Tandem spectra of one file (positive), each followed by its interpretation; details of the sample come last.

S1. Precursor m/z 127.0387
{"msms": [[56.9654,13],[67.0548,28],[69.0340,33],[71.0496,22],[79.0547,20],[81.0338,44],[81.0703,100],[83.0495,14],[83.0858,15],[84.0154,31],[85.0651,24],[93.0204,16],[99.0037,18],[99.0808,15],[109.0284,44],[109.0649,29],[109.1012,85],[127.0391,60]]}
Tentative composition C6H7O3+. Some main peaks are unassigned, so the spectrum may be mixed. Elutes at 2.0 min.

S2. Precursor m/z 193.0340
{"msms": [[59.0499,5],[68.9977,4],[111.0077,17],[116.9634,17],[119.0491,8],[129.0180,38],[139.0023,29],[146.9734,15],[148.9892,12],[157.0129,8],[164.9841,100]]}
Ion formula C6H9O7+; adduct and structure open. Some main peaks are unassigned, so the spectrum may be mixed. Elutes at 2.2 min.

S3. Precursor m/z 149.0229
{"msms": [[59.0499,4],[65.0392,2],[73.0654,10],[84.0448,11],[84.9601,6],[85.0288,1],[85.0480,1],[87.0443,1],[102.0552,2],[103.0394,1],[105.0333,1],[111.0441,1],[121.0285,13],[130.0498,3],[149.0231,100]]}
Tentative composition C8H5O3+. Elutes at 2.1 min.

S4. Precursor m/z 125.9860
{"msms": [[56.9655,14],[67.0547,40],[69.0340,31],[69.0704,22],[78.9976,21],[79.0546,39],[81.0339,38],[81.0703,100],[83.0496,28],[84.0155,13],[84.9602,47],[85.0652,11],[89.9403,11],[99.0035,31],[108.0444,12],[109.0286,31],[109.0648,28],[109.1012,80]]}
No confident formula. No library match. Elutes at 2.1 min.

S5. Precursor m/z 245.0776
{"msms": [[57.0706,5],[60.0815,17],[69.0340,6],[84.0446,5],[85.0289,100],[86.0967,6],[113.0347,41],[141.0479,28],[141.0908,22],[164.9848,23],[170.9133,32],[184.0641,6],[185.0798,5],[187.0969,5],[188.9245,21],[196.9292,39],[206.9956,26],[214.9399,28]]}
Ion formula C12H14NaO4+; adduct and structure open. Another ion of the same compound would help confirm this. Some main peaks are unassigned, so the spectrum may be mixed. Elutes at 2.0 min.

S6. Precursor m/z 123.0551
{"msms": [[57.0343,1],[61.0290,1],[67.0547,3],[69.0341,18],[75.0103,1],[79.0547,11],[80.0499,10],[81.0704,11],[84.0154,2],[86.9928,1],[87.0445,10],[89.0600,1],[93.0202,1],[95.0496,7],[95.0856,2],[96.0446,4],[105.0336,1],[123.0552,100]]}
[M+H]+ of C6H6N2O, probably Nicotinamide, NC(=O)c1cccnc1. Elutes at 2.0 min.

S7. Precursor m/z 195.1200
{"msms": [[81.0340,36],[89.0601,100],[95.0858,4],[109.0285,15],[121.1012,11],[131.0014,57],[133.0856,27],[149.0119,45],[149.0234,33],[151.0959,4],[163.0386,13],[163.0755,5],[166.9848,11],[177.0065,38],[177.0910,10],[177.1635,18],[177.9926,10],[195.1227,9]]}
Fragments with one fitting formula: 121.1012 C9H13+. No confident formula. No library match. Elutes at 2.2 min.

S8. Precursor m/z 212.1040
{"msms": [[60.0814,12,"C3H10N+"],[81.0340,24,"C5H5O+"],[85.0285,3],[86.0968,50,"C5H12N+"],[89.0599,5],[95.0857,3,"C7H11+"],[104.1071,4,"C5H14NO+"],[105.0334,4,"C7H5O+"],[109.0285,10],[124.9997,60,"C2H6O4P+ (loss of C5H13N)"],[133.0854,3],[149.0596,5],[153.0308,25,"C4H10O4P+ (loss of C3H9N)"],[164.9841,4],[184.0733,19,"C5H15NO4P+ (loss of C2H4)"],[195.1222,4],[212.1041,100,"precursor"]]}
Tentative composition C7H19NO4P+. Confidence 0.87. Elutes at 2.1 min.

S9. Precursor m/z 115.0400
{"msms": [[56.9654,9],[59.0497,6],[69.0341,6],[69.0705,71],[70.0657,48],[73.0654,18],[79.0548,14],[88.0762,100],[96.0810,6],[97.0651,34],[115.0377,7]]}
Fragments with one fitting formula: 69.0341 C4H5O+, 59.0497 C3H7O+. No confident formula. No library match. Elutes at 2.0 min.

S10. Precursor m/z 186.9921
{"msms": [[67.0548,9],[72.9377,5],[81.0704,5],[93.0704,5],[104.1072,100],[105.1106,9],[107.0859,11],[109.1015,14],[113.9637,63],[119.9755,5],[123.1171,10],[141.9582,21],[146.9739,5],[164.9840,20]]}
Probably not a sample metabolite as such: iron adduct ion, FeC5H9NO3+. Confidence 0.86. Elutes at 2.0 min.

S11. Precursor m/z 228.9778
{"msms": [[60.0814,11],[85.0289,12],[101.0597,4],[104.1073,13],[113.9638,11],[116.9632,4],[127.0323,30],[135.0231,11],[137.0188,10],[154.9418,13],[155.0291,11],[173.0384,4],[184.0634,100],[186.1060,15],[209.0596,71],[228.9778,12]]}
No confident formula. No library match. Elutes at 2.1 min.

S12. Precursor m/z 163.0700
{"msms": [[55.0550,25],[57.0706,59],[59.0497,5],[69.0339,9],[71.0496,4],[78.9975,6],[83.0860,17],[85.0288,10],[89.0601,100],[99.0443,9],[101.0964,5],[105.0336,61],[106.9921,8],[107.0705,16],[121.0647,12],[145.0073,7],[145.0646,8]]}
Fragments with one fitting formula: 107.0705 C4H11O3+, 89.0601 C4H9O2+, 85.0288 C4H5O2+. Often a marker: 89.0601 (polyethylene glycol unit); isomers are possible. No confident formula. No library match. Elutes at 2.2 min.

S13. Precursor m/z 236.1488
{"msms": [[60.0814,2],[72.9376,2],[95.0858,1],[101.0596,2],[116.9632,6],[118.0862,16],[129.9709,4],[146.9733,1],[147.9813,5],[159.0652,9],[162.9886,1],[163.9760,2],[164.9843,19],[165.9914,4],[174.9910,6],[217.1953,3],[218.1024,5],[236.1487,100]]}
Tentative composition C10H22NO5+. This scan alone may not settle the call. Elutes at 2.2 min.

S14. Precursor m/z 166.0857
{"msms": [[59.0498,5,"C3H7O+"],[73.0653,12,"C4H9O+ (loss of C5H3NO)"],[84.9601,19],[120.0807,100,"C8H10N+ phenylalanine immonium"],[121.0842,5],[149.0227,11],[166.0858,5,"precursor"]]}
[M+H]+ of C9H11NO2, probably Phenylalanine, NC(Cc1ccccc1)C(=O)O. Confidence 0.86. Elutes at 2.1 min.
Candidates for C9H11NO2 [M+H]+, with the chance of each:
  Phenylalanine, NC(Cc1ccccc1)C(=O)O 0.86
  none of these 0.14

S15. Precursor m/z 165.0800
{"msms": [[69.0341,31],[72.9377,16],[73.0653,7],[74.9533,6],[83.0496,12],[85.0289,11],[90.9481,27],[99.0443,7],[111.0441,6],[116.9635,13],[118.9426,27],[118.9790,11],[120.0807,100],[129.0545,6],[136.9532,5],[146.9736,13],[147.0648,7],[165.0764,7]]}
Fragments with one fitting formula: 120.0807 C8H10N+, 111.0441 C6H7O2+, 99.0443 C5H7O2+, 73.0653 C4H9O+. Often a marker: 120.0807 (phenylalanine immonium); isomers are possible. No confident formula. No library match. Elutes at 2.0 min.

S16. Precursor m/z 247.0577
{"msms": [[85.0288,13,"C4H5O2+"],[98.9844,100,"H4O4P+"],[154.9415,7],[173.0213,23,"C3H10O6P+ (loss of C3H6O2)"],[228.9778,23]]}
[M+H]+ of C6H15O8P; best candidate, uncertain: glycero-3-phospho-(1'-glycerol), O=P(O)(OCC(O)CO)OCC(O)CO. Confidence 0.69. Elutes at 2.2 min.
Candidates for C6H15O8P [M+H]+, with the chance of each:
  glycero-3-phospho-(1'-glycerol), O=P(O)(OCC(O)CO)OCC(O)CO 0.69
  O=P(O)(OCC(O)CO)OC(CO)CO 0.04
  none of these 0.27

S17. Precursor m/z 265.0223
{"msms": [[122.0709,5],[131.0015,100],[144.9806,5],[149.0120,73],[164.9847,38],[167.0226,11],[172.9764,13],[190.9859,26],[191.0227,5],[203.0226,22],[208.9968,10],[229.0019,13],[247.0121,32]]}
Reads as metal adduct ion. Confidence 0.57. Elutes at 2.0 min.

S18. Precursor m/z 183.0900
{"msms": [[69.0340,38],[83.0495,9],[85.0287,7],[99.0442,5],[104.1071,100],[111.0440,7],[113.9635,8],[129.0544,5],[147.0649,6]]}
Fragments with one fitting formula: 111.0440 C6H7O2+, 104.1071 C5H14NO+. Often a marker: 104.1071 (choline); isomers are possible. No confident formula. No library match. Elutes at 2.1 min.

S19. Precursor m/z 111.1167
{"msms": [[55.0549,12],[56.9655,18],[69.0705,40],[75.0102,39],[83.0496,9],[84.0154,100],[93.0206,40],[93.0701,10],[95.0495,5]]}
Tentative composition C8H15+. This scan alone may not settle the call. Some main peaks are unassigned, so the spectrum may be mixed. Elutes at 2.1 min.

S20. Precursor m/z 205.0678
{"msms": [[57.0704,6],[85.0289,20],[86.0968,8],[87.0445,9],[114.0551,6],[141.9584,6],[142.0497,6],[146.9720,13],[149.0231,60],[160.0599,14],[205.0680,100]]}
No confident formula. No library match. Elutes at 2.0 min.

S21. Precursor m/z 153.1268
{"msms": [[57.0342,30,"C3H5O+ (loss of C7H12)"],[59.0498,18,"C3H7O+ (loss of C7H10)"],[69.0340,100,"C4H5O+ (loss of C6H12)"],[73.0653,29,"C4H9O+ (loss of C6H8)"],[75.0101,15],[78.9975,53],[84.0153,37],[93.0205,17],[93.0700,22,"C7H9+ (loss of C3H8O)"],[97.0078,37],[97.0648,20,"C6H9O+ (loss of C4H8)"],[99.0441,32],[106.9920,32],[107.0855,26,"C8H11+ (loss of C2H6O)"],[111.0440,29],[125.0596,25],[135.1163,21,"C10H15+ (loss of H2O)"],[153.1270,39,"precursor"]]}
Tentative composition C10H17O+. Confidence 0.90. Elutes at 2.1 min.
Candidates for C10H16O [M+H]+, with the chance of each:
  Pinocarveol, C=C1C(O)CC2CC1C2(C)C 0.04
  Pulegone, CC(C)=C1CCC(C)CC1=O 0.04
  Myrtenol, CC1(C)C2CC=C(CO)C1C2 0.03
  Fenchone, CC12CCC(C1)C(C)(C)C2=O 0.03
  none of these 0.86

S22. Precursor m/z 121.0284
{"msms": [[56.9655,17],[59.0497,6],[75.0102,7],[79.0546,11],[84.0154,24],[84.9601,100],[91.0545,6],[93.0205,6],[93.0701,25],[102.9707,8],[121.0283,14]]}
Probably not a sample metabolite as such: calcium adduct ion, CaCH9N2O2+. Confidence 0.79. Elutes at 2.2 min.

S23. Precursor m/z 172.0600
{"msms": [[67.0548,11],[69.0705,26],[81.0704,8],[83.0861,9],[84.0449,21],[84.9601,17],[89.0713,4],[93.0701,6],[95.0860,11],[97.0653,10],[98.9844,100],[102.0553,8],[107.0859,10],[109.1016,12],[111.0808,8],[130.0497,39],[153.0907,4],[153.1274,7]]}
Ion formula C7H10NO4+; adduct and structure open. Some main peaks are unassigned, so the spectrum may be mixed. Elutes at 2.2 min.

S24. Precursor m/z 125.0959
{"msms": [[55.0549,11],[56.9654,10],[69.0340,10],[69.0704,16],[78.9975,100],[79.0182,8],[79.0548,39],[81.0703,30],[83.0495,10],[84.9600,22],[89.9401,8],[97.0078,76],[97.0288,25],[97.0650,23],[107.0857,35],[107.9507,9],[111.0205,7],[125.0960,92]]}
Ion formula C8H13O+; adduct and structure open. This scan alone may not settle the call. Elutes at 2.1 min.

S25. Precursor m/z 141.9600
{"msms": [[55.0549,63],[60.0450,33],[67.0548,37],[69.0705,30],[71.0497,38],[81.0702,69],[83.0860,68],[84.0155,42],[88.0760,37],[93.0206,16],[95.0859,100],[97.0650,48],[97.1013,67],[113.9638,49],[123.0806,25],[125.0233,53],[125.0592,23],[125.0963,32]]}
No confident formula. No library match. Elutes at 2.1 min.

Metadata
The study covers: Bacteria, Fungi
Instrument: Q Exactive Plus
Study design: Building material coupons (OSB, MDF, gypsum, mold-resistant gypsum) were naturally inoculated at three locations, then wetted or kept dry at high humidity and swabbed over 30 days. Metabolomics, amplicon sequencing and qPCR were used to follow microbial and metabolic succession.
Run details: material: building material coupon swab; setting: high humidity chamber (94% relative humidity)
Data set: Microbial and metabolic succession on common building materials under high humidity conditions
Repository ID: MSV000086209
